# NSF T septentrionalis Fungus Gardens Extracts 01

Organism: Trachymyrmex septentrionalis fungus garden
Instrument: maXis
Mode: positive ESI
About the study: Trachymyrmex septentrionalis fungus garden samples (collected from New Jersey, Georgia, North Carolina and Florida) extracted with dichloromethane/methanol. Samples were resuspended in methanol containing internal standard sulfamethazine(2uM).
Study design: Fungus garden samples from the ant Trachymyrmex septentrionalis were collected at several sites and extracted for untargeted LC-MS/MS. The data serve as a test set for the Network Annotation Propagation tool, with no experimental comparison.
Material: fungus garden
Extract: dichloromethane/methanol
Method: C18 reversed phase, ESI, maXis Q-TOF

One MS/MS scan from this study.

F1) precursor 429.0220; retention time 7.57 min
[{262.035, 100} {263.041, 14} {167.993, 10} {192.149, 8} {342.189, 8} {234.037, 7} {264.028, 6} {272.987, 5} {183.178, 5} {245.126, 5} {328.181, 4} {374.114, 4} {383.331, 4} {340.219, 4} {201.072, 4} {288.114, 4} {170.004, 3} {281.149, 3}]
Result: Tentative formulas, best first: C10H15N4O11P2+ 0.10.
